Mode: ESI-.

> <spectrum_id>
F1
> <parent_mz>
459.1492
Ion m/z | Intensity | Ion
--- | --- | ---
459.150 | 3 | C20H27O12- (precursor)
345.083 | 2 | 
285.126 | 2 | 
285.118 | 2 | 
284.123 | 12 | 
283.118 | 41 | C14H19O6- loss of C6H8O6
240.131 | 11 | 
239.129 | 100 | C13H19O4-
195.140 | 5 | C12H19O2-
193.036 | 1 | 
186.942 | 1 | 
180.026 | 1 | 
175.024 | 2 | 
171.945 | 1 | 
159.893 | 1 | 
151.112 | 7 | C10H15O-
133.104 | 3 | 
123.082 | 1 | 
113.023 | 5 | C5H5O3-
95.013 | 1 | 
85.029 | 1 | 
81.072 | 1 | 
//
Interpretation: Best ion formula, uncertain: C20H27O12-. This scan alone may not settle the call. Elutes at 3.4 min. Energy setting: 15.

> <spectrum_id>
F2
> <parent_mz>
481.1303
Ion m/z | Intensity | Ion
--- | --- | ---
481.124 | 14 | 
440.190 | 6 | 
328.821 | 4 | 
307.110 | 4 | 
306.104 | 20 | 
305.100 | 100 | C14H18NaO6- loss of C6H8O6
262.113 | 5 | 
261.109 | 13 | C13H18NaO4-
245.049 | 5 | 
241.134 | 5 | 
205.101 | 4 | 
205.086 | 5 | 
191.073 | 8 | C11H11O3-
191.068 | 8 | C9H12NaO3-
177.093 | 4 | 
165.094 | 5 | 
165.055 | 5 | C9H9O3-
149.046 | 3 | 
147.043 | 13 | C7H8NaO2-
145.024 | 4 | 
135.082 | 3 | 
71.014 | 5 | C3H3O2-
//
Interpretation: Best ion formula, uncertain: C20H26NaO12-. Another ion of the same compound would help confirm this. Elutes at 3.5 min. Energy setting: 15.

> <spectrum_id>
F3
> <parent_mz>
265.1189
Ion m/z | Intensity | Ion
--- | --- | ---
265.117 | 12 | C13H17N2O4- (precursor)
225.042 | 14 | 
223.139 | 11 | 
223.108 | 86 | C11H15N2O3- loss of C2H2O
223.102 | 14 | 
215.009 | 15 | 
193.091 | 16 | 
181.125 | 14 | C11H17O2- loss of C2N2O2
179.108 | 10 | C11H15O2- loss of C2H2N2O2
176.021 | 18 | 
173.053 | 14 | 
170.083 | 12 | C8H12NO3- loss of C5H5NO
153.093 | 29 | C9H13O2- loss of C4H4N2O2
153.087 | 6 | 
145.097 | 11 | 
135.081 | 11 | C9H11O- loss of C4H6N2O3
128.073 | 9 | C6H10NO2- loss of C7H7NO2
94.029 | 100 | C5H4NO- loss of C8H13NO3
93.034 | 13 | C6H5O- loss of C7H12N2O3
72.003 | 9 | 
66.032 | 9 | 
//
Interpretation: C13H17N2O4-; most likely C13H18N2O4 as [M-H]-. No structure assigned. This scan alone may not settle the call. Elutes at 3.5 min. Energy setting: 15.
Structure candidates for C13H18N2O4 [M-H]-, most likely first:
- CC(=O)NC(CCCCn1cccc1C=O)C(=O)O (in silico), p=0.17
- CC(=O)NC(CCCCn1ccccc1=O)C(=O)O (in silico), p=0.03
- not listed, p=0.80

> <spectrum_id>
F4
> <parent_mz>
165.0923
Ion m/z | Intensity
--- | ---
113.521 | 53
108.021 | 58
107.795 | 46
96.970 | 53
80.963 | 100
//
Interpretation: C10H13O2-; most likely C10H14O2 as [M-H]-. No structure assigned. Some main peaks are unassigned, so the spectrum may be mixed. Elutes at 3.5 min. Energy setting: 15.

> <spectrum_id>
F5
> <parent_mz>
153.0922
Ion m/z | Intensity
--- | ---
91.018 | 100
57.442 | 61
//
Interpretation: C9H13O2-; most likely C9H14O2 as [M-H]-. No structure assigned. This scan alone may not settle the call. Elutes at 3.6 min. Energy setting: 15.
Structure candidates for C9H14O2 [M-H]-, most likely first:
- 2-hydroxy-3-methyl-4-propan-2-ylcyclopent-2-en-1-one, CC1=C(O)C(=O)CC1C(C)C, p=0.05
- 2-hydroxy-3-(2-methylpropyl)cyclopent-2-en-1-one, CC(C)CC1=C(O)C(=O)CC1, p=0.03
- 2-hydroxy-3-methyl-5-propylcyclopent-2-en-1-one, CCCC1CC(C)=C(O)C1=O, p=0.03
- not listed, p=0.89

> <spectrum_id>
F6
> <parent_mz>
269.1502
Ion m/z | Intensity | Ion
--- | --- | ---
258.201 | 21 | 
251.137 | 11 | 
208.153 | 16 | 
207.151 | 100 | C12H19N2O- loss of CH2O3
205.993 | 11 | 
204.098 | 11 | 
203.002 | 16 | 
171.807 | 11 | 
165.969 | 11 | 
157.123 | 11 | C9H17O2- loss of C4H4N2O2
154.117 | 11 | 
147.923 | 13 | 
146.974 | 22 | 
145.061 | 23 | C5H9N2O3- loss of C8H12O
140.108 | 67 | C8H14NO- loss of C5H7NO3
130.988 | 10 | 
128.035 | 10 | C5H6NO3- loss of C8H15NO
127.052 | 79 | C5H7N2O2- loss of C8H14O2
111.002 | 21 | 
109.044 | 10 | 
84.045 | 16 | C4H6NO- loss of C9H15NO3
78.960 | 10 | 
//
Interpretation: C13H21N2O4-; most likely C13H22N2O4 as [M-H]-. No structure assigned. Class: Carboxylic acids and derivatives. Elutes at 3.6 min. Energy setting: 15.

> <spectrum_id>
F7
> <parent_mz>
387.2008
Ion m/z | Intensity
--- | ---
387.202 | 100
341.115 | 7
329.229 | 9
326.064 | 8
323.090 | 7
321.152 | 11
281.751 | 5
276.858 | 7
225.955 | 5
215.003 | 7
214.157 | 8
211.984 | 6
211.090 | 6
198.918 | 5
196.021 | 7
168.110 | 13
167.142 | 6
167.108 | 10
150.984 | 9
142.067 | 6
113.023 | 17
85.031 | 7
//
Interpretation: Best ion formula, uncertain: C19H31O8-. This scan alone may not settle the call. Elutes at 3.7 min. Energy setting: 15.

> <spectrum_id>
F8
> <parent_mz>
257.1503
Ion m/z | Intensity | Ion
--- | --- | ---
257.151 | 24 | C12H21N2O4- (precursor)
214.978 | 6 | 
213.161 | 11 | C11H21N2O2- loss of CO2
196.152 | 28 | 
195.153 | 28 | 
195.147 | 28 | 
193.227 | 8 | 
146.065 | 7 | 
145.062 | 39 | C5H9N2O3- loss of C7H12O
129.115 | 6 | 
128.149 | 6 | 
128.108 | 100 | C7H14NO- loss of C5H7NO3
128.036 | 17 | C5H6NO3- loss of C7H15NO
127.051 | 32 | C5H7N2O2- loss of C7H14O2
126.858 | 7 | 
118.965 | 6 | 
111.083 | 6 | C7H11O- loss of C5H10N2O3
109.040 | 13 | C5H5N2O- loss of C7H16O3
104.958 | 6 | 
101.074 | 11 | 
74.024 | 10 | C2H4NO2- loss of C10H17NO2
62.009 | 9 | 
//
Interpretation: Best ion formula, uncertain: C12H21N2O4-. Class: Carboxylic acids and derivatives. Elutes at 3.7 min. Energy setting: 15.
Structure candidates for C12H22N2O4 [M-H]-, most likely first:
- Gln-C7:0, CCCCCCC(=O)NC(CCC(N)=O)C(=O)O, p=0.21
- 4-methylhexanoylglutamine, CCC(C)CCC(=O)NC(CCC(N)=O)C(=O)O, p=0.08
- 5-amino-2-(2,4-dimethylpentanoylamino)-5-oxopentanoic acid, CC(C)CC(C)C(=O)NC(CCC(N)=O)C(=O)O, p=0.05
- not listed, p=0.66

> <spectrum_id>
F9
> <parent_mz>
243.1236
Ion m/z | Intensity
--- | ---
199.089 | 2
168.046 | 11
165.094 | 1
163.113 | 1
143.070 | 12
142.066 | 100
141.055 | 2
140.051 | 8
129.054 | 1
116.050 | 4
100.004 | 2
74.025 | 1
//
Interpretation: Composition C12H19O5-; not identified further. This scan alone may not settle the call. Some main peaks are unassigned, so the spectrum may be mixed. The spectrum may be mixed. Elutes at 3.7 min. Energy setting: 15.

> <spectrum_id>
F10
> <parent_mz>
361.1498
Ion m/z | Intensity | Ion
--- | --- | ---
361.150 | 100 | C16H25O9- (precursor)
343.141 | 10 | C16H23O8- loss of H2O
343.131 | 6 | 
337.295 | 4 | 
301.144 | 6 | 
227.101 | 5 | 
199.089 | 5 | 
193.035 | 5 | C6H9O7- loss of C10H16O2
186.123 | 4 | 
185.119 | 32 | C10H17O3- loss of C6H8O6
175.026 | 4 | C6H7O6- loss of C10H18O3
142.067 | 10 | 
115.004 | 6 | C4H3O4-
113.025 | 20 | C5H5O3-
100.004 | 4 | 
99.008 | 4 | C4H3O3-
96.959 | 7 | 
95.013 | 4 | C5H3O2-
85.030 | 10 | C4H5O2-
75.008 | 9 | C2H3O3-
71.014 | 8 | C3H3O2-
67.019 | 5 | C4H3O-
//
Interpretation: Best ion formula, uncertain: C16H25O9-. Elutes at 3.7 min. Energy setting: 15.

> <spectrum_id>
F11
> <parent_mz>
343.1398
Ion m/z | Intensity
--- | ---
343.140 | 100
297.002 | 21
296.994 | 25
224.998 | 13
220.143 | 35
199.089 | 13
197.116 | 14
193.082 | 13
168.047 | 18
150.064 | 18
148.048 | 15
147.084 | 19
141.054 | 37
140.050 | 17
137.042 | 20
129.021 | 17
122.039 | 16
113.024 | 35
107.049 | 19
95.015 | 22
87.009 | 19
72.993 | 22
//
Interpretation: Best ion formula, uncertain: C16H23O8-. Some main peaks are unassigned, so the spectrum may be mixed. Elutes at 3.7 min. Energy setting: 15.

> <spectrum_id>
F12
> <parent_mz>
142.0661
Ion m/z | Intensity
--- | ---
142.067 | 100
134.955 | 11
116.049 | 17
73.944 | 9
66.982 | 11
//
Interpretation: C10H8N-; most likely C10H9N as [M-H]-. No structure assigned. Elutes at 3.8 min. Energy setting: 15.

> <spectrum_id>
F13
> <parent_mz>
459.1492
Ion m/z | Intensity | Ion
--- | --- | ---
459.147 | 5 | C20H27O12- (precursor)
446.815 | 2 | 
436.489 | 3 | 
313.758 | 2 | 
287.126 | 2 | 
284.119 | 12 | 
283.118 | 54 | C14H19O6- loss of C6H8O6
240.132 | 19 | 
239.128 | 100 | C13H19O4-
195.139 | 5 | C12H19O2-
193.036 | 8 | C6H9O7-
144.935 | 2 | 
137.096 | 2 | 
133.014 | 2 | 
125.095 | 2 | 
113.024 | 9 | C5H5O3-
95.014 | 3 | 
90.046 | 4 | 
89.024 | 2 | 
85.029 | 3 | 
83.014 | 4 | 
71.013 | 4 | 
//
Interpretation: Best ion formula, uncertain: C20H27O12-. This scan alone may not settle the call. Elutes at 3.8 min. Energy setting: 15.

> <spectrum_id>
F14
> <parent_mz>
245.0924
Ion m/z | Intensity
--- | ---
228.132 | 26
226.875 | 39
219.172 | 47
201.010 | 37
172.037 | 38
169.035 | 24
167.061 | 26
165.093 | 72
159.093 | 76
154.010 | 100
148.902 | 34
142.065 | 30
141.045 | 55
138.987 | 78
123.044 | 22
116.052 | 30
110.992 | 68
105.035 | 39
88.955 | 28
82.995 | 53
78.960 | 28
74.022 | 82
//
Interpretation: Best ion formula, uncertain: C13H13N2O3-. This scan alone may not settle the call. Some main peaks are unassigned, so the spectrum may be mixed. Elutes at 3.9 min. Energy setting: 15.

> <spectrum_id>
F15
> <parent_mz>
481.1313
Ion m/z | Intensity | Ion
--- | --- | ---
481.138 | 8 | C20H26NaO12- (precursor)
481.127 | 12 | 
421.338 | 4 | 
413.145 | 5 | 
345.158 | 9 | C16H25O8- loss of C4HNaO4
331.123 | 6 | 
327.028 | 5 | 
307.106 | 4 | 
306.101 | 18 | 
305.101 | 100 | C14H18NaO6- loss of C6H8O6
262.114 | 4 | 
261.110 | 37 | C13H18NaO4-
239.131 | 10 | C13H19O4-
203.066 | 8 | 
191.068 | 5 | C9H12NaO3-
175.077 | 5 | C11H11O2-
147.042 | 20 | C7H8NaO2-
143.012 | 6 | C7H4NaO2-
116.036 | 5 | 
113.023 | 10 | 
85.030 | 6 | C4H5O2-
75.006 | 4 | 
//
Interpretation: Best ion formula, uncertain: C20H26NaO12-. Another ion of the same compound would help confirm this. Elutes at 3.9 min. Energy setting: 15.

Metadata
Mass spectrometer: Waters SYNAPT G2-S
